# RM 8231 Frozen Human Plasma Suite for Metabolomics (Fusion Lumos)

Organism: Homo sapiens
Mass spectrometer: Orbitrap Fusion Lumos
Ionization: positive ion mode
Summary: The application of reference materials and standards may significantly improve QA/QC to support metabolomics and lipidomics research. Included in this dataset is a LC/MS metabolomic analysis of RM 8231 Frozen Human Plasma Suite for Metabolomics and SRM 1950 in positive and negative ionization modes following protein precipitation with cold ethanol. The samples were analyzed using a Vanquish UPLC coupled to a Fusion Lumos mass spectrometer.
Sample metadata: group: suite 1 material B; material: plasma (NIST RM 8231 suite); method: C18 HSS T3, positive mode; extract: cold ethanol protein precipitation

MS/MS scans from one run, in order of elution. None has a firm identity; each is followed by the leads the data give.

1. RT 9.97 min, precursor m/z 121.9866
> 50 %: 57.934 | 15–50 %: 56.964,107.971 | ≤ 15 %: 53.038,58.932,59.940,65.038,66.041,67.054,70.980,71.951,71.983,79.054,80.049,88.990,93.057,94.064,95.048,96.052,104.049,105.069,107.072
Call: No formula scored well. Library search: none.

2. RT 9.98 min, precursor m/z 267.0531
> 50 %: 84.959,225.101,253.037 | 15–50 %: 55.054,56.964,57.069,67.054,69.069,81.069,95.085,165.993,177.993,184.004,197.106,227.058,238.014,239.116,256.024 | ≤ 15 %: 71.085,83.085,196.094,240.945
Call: Likely calcium adduct ion: CaC11H15O5+.

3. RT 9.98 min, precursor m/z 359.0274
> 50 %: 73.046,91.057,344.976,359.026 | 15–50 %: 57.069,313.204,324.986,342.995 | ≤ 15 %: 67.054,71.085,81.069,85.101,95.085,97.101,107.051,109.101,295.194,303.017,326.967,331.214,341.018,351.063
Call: Low-mass fragments fit 97.101 C7H13+, 95.085 C7H11+, 85.101 C6H13+, 81.069 C6H9+, 71.085 C5H11+, 57.069 C4H9+. No formula scored well. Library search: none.
